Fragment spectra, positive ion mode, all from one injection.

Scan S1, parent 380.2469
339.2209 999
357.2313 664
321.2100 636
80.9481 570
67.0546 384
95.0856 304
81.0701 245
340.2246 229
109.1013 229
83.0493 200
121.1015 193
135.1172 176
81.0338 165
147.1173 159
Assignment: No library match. No confident formula. By mass alone: 147.1173 C11H15+, 135.1172 C10H15+, 121.1015 C9H13+, 109.1013 C8H13+, 95.0856 C7H11+, 83.0493 C5H7O+, 81.0701 C6H9+, 81.0338 C5H5O+, 67.0546 C5H7+. Retention time: 5.9 min.

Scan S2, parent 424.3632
89.0598 999
133.0862 659
239.1489 634 C10H23O6+
177.1123 90
240.1522 83
151.0966 67 C6H15O4+
195.1232 51 C8H19O5+
90.0631 40
134.0895 39
57.0704 27
71.0859 21
107.0704 20
Assignment: Likely Laureth-5, CCCCCCCCCCCCOCCOCCOCCOCCOCCO or a close isomer (C22H46O6, [M+NH4]+). Likely class: Organooxygen compounds. Retention time: 6.0 min.
Ranked candidates for C22H46O6 [M+NH4]+: Laureth-5, CCCCCCCCCCCCOCCOCCOCCOCCOCCO (0.49) | CCCCCCCCCCC(C)OCCOCCOCCOCCOCCO (0.17) | CCCCCCCCCC(CC)OCCOCCOCCOCCOCCO (0.09) | CCCCCCCC(CCCC)OCCOCCOCCOCCOCCO (0.04) | none of these (0.21)

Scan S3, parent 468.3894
89.0598 999
133.0862 550
155.0105 433
283.1751 329 C12H27O7+
98.9842 198
177.1125 101
284.1784 51
229.0471 44
134.0897 38
90.0632 32
57.0704 29
195.1231 28
97.1012 28
83.0856 27
Assignment: Ion C24H54NO7+, likely [M+NH4]+ of C24H50O7; structure open. Likely class: Organooxygen compounds. Retention time: 6.0 min.
Ranked candidates for C24H50O7 [M+NH4]+: Hexaethylene glycol monododecyl ether, CCCCCCCCCCCCOCCOCCOCCOCCOCCOCCO (0.16) | CCCCCCCC(CCCC)OCCOCCOCCOCCOCCOCCO (0.06) | CCCCCCCCCCC(C)OCCOCCOCCOCCOCCOCCO (in silico) (0.05) | none of these (0.73)

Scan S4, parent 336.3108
151.0966 999 C6H15O4+
89.0597 948
113.0598 671 C6H9O2+
81.0700 384 C6H9+
85.0285 340 C4H5O2+
67.0546 328 C5H7+
95.0855 310 C7H11+
121.1014 277 C9H13+
135.1171 244 C10H15+
219.2108 199 C16H27+
95.0491 172 C6H7O+
133.0862 159
93.0699 158 C7H9+
87.0441 154 C4H7O2+
Assignment: Tentatively Triethylene Glycol Monododecyl Ether, CCCCCCCCCCCCOCCOCCOCCO or a related isomer (C18H38O4, [M+NH4]+). Retention time: 6.0 min.
Ranked candidates for C18H38O4 [M+NH4]+: Triethylene Glycol Monododecyl Ether, CCCCCCCCCCCCOCCOCCOCCO (0.20) | none of these (0.80)

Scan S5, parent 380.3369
195.1232 999 C8H19O5+
89.0598 802
133.0862 396
196.1266 111
339.2204 82
107.0704 71 C4H11O3+
151.0966 66 C6H15O4+
177.1123 52
357.2309 45
321.2100 40
90.0631 36
57.0704 33
71.0858 32
95.0856 23
Assignment: Tentatively 3,6,9,12-Tetraoxatetracosan-1-ol, CCCCCCCCCCCCOCCOCCOCCOCCO or a related isomer (C20H42O5, [M+NH4]+). Likely class: Organooxygen compounds. Retention time: 6.0 min.
Ranked candidates for C20H42O5 [M+NH4]+: 3,6,9,12-Tetraoxatetracosan-1-ol, CCCCCCCCCCCCOCCOCCOCCOCCO (0.69) | 2-[2-[2-(2-dodecan-2-yloxyethoxy)ethoxy]ethoxy]ethanol, CCCCCCCCCCC(C)OCCOCCOCCOCCO (0.09) | 2-[2-[2-(2-dodecan-3-yloxyethoxy)ethoxy]ethoxy]ethanol, CCCCCCCCCC(CC)OCCOCCOCCOCCO (0.06) | none of these (0.16)

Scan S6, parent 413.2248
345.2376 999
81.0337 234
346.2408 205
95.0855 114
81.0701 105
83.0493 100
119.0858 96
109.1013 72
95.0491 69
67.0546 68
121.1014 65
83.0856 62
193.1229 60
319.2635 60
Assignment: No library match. Tentative formulas, best first: C24H33N2O2S+, score 0.09. By mass alone: 121.1014 C9H13+, 119.0858 C9H11+, 109.1013 C8H13+, 95.0855 C7H11+, 95.0491 C6H7O+, 83.0856 C6H11+, 83.0493 C5H7O+, 81.0701 C6H9+, 81.0337 C5H5O+, 67.0546 C5H7+. Retention time: 6.0 min.

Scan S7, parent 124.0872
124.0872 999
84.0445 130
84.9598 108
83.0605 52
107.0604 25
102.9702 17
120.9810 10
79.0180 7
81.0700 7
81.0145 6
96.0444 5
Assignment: Ion formula probably C6H10N3+. Retention time: 6.0 min.

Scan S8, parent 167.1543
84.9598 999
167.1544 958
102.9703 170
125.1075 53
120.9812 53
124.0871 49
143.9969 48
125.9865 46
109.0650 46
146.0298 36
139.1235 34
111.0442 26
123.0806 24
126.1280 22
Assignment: Ion formula probably C10H19N2+. The call may need more than this one scan. Some main peaks are unassigned, so the spectrum may be mixed. Retention time: 6.0 min.

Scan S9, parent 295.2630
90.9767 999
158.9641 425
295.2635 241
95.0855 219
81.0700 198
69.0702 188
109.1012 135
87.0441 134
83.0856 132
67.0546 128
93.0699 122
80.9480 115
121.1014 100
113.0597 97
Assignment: Ion formula C19H35O2+; adduct and structure open. Retention time: 6.0 min.

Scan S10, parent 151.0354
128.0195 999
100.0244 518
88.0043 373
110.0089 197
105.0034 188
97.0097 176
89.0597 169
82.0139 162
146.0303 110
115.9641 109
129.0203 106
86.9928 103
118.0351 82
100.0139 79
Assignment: Reads as magnesium adduct ion (MgC5H7N2O2+). This scan alone may not settle the call. Retention time: 6.1 min.

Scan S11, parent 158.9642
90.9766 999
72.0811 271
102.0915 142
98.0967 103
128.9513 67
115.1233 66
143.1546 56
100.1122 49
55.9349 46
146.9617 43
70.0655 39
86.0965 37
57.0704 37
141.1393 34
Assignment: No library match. No confident formula. Retention time: 6.1 min.

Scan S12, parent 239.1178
239.1179 999 precursor
146.0604 253 C9H8NO+
147.0683 223 C9H9NO+•
123.0807 183 C8H11O+
89.0598 150
90.9766 115
198.0918 76 C13H12NO+
69.0702 74 C5H9+
118.0652 72 C8H8N+
133.0862 64
81.0700 63 C6H9+
97.1012 61
211.1233 55 C14H15N2+
121.1016 46
Assignment: Ion formula probably C15H15N2O+. This scan alone may not settle the call. Retention time: 6.1 min.

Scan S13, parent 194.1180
135.1171 999 C10H15+
194.1181 695 precursor
89.0597 503
135.0444 323 C8H7O2+
58.0656 165 C3H8N+
124.0872 130
149.9616 127
93.0700 115 C7H9+
107.0855 112 C8H11+
131.9513 105
130.0171 102
113.9638 85
60.0448 83 C2H6NO+
172.9778 83
Assignment: Ion formula probably C11H16NO2+. Retention time: 6.1 min.
Ranked candidates: (3-carboxyphenyl)methyl-trimethylazanium, C[N+](C)(C)Cc1cccc(C(=O)O)c1 as [M]+ (0.30) | (4-carboxyphenyl)methyl-trimethylazanium, C[N+](C)(C)Cc1ccc(C(=O)O)cc1 as [M]+ (0.17) | 1,3-Benzodioxolylbutanamine, CCC(N)Cc1ccc2c(c1)OCO2 as [M+H]+ (0.07) | none of these (0.46)

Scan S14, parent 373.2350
373.2349 999 precursor
90.9766 230
125.0211 172 C4H6NaO3+
113.0598 47 C6H9O2+
91.8881 35
107.0856 30 C8H11+
109.1012 30 C8H13+
93.0699 24 C7H9+
95.0857 24 C7H11+
238.9075 22
309.2582 20
131.0858 19 C10H11+
95.0491 19 C6H7O+
116.9762 18
Assignment: Ion formula probably C21H34NaO4+. Retention time: 6.1 min.
Ranked candidates for C21H34O4 [M+Na]+: Tetrahydrocorticosterone, CC12CC(O)C3C(CCC4CC(O)CCC43C)C1CCC2C(=O)CO (0.22) | Pregnanetriolone, CC(O)C1(O)CCC2C3CCC4CC(O)CCC4(C)C3C(=O)CC21C (0.05) | CC12CCC(O)CC1CCC1C2CCC23COC(O)(CO)C2CCC13 (0.04) | none of these (0.69)

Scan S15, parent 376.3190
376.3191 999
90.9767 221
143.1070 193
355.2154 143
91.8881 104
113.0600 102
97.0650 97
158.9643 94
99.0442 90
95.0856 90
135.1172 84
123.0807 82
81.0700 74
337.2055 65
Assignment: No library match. No confident formula. By mass alone: 143.1070 C8H15O2+, 135.1172 C10H15+, 123.0807 C8H11O+, 113.0600 C6H9O2+, 99.0442 C5H7O2+, 97.0650 C6H9O+, 95.0856 C7H11+, 81.0700 C6H9+. Retention time: 6.1 min.

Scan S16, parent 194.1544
135.1171 999 C10H15+
89.0597 474
194.1544 332 precursor
135.0444 308
58.0656 141 C3H8N+
124.0872 115
172.9777 110
93.0700 108 C7H9+
149.9616 91
136.1206 90
125.9644 79
126.9721 77
131.9511 76
133.0861 70
Assignment: Ion formula probably C12H20NO+. The call may need more than this one scan. Retention time: 6.1 min.

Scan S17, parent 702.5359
89.0598 999 C4H9O2+
133.0863 564 C6H13O3+
87.0442 121 C4H7O2+
90.0630 109
169.0863 76 C9H13O3+
627.1973 74
637.0632 73
81.8954 62
64.0263 56
74.1078 54
63.0483 51
63.9314 50
Assignment: Tentatively CCCCCCCCCCCCCOCCOCCOCCOCCOCCOCCOCCOCCOCCOCCOCCO or a related isomer (C35H72O12, [M+NH4]+). Likely class: Organooxygen compounds. Retention time: 6.2 min.
Ranked candidates for C35H72O12 [M+NH4]+: CCCCCCCCCCCCCOCCOCCOCCOCCOCCOCCOCCOCCOCCOCCOCCO (0.56) | none of these (0.44)

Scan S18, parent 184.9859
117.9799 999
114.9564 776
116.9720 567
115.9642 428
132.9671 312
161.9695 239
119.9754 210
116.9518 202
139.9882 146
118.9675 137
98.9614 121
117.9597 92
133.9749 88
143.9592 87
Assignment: Reads as inorganic or metal-containing ion. Retention time: 6.2 min.

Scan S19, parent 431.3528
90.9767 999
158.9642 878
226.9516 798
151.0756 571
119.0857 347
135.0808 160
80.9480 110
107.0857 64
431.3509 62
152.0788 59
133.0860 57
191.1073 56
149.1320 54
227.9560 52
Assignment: Ion formula probably C28H47O3+. Some main peaks are unassigned, so the spectrum may be mixed. Retention time: 6.2 min.

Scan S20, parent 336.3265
81.0701 999 C6H9+
95.0856 989 C7H11+
109.1014 624 C8H13+
67.0546 602 C5H7+
69.0702 501 C5H9+
121.1014 448 C9H13+
83.0857 437 C6H11+
319.3002 417 C22H39O+
97.1013 397 C7H13+
135.1172 383 C10H15+
151.0966 353
89.0598 328
93.0699 317 C7H9+
57.0704 288 C4H9+
Assignment: Ion formula C22H42NO+; adduct and structure open. Retention time: 6.2 min.

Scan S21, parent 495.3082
155.0106 999 C3H8O5P+
98.9843 708 H4O4P+
173.0210 197 C3H10O6P+
81.0701 169 C6H9+
95.0856 136 C7H11+
109.1016 73 C8H13+
97.1014 72 C7H13+
229.0477 62 C6H14O7P+
69.0703 54 C5H9+
67.0547 51 C5H7+
57.0341 50 C3H5O+
121.1016 43 C9H13+
90.9769 39
91.8883 36
Assignment: Ion C24H48O8P+, likely [M+H]+ of C24H47O8P; structure open. Likely class: Glycerophospholipids. Retention time: 6.2 min.

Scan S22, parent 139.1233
139.1233 999 precursor
74.0967 272 C4H12N+
116.9721 246
98.0965 120 C6H12N+
97.0761 106 C5H9N2+
111.0918 80 C6H11N2+
98.9614 56
121.0399 50
70.0655 46 C4H8N+
57.9353 33
98.0713 30
111.9687 27
113.9639 27
96.0808 25 C6H10N+
Assignment: Ion formula probably C8H15N2+. This scan alone may not settle the call. Retention time: 6.2 min.

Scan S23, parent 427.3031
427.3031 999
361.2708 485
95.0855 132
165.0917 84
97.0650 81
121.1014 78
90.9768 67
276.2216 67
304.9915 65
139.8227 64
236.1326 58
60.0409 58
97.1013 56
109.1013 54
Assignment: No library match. Tentative formulas, best first: C22H44NaO6+, score 0.09. By mass alone: 165.0917 C10H13O2+, 121.1014 C9H13+, 109.1013 C8H13+, 97.1013 C7H13+, 97.0650 C6H9O+, 95.0855 C7H11+. Retention time: 6.3 min.

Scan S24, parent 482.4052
89.0598 999
283.1752 675 C12H27O7+
133.0862 590
177.1124 179
284.1786 97
239.1490 48 C10H23O6+
90.0631 41
195.1233 40 C8H19O5+
134.0897 32
Assignment: Ion C25H56NO7+, likely [M+NH4]+ of C25H52O7; structure open. Likely class: Organooxygen compounds. Retention time: 6.3 min.
Ranked candidates for C25H52O7 [M+NH4]+: CCCCCCCCCCCCCOCCOCCOCCOCCOCCOCCO (0.27) | CCCCCCCCCCCC(C)OCCOCCOCCOCCOCCOCCO (in silico) (0.08) | none of these (0.65)

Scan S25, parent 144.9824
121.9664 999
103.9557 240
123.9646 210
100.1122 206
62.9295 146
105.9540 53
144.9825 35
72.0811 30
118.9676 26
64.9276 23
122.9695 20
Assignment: Reads as inorganic or metal-containing ion. Retention time: 6.3 min.

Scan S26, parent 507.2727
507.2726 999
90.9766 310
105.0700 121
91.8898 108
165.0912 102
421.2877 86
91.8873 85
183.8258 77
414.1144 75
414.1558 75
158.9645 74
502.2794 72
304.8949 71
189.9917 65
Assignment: Ion formula C29H40NaO6+; adduct and structure open. Another ion of the same compound would help confirm this. Retention time: 6.3 min.

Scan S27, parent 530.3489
133.1015 999 C10H13+
149.0963 208 C10H13O+
171.1017 191 C9H15O3+
189.1126 144 C9H17O4+
134.1049 99
153.0912 83 C9H13O2+
111.0807 80 C7H11O+
85.0649 80 C5H9O+
127.0756 65 C7H11O2+
57.0704 49 C4H9+
91.0542 44 C7H7+
109.0650 44 C7H9O+
147.0807 35
150.0998 34
Assignment: Ion C31H48NO6+, likely [M+NH4]+ of C31H44O6; structure open. Likely class: Benzene and substituted derivatives. Retention time: 6.3 min.

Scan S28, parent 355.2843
95.0856 999 C7H11+
81.0701 965 C6H9+
109.1014 678 C8H13+
245.2265 651 C18H29+
263.2370 643 C18H31O+
67.0546 566 C5H7+
121.1014 473 C9H13+
123.1171 371 C9H15+
69.0702 339 C5H9+
83.0857 307 C6H11+
337.2737 295 C21H37O3+
93.0700 279 C7H9+
161.1325 276 C12H17+
135.1171 266 C10H15+
Assignment: Ion C21H39O4+, likely [M+H]+ of C21H38O4; structure open. Retention time: 6.3 min.

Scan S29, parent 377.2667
89.0598 999
377.2663 696 precursor
195.1232 630
133.0862 465
90.9767 257
151.0968 176 C6H15O4+
184.8895 174
196.1266 108
106.9506 100
85.0650 97 C5H9O+
242.8479 97
177.1122 87
81.0700 84 C6H9+
95.0493 74 C6H7O+
Assignment: Likely the lipid MG 18:2 (C21H38O4, [M+Na]+). Another ion of the same compound would help confirm this. Retention time: 6.3 min.

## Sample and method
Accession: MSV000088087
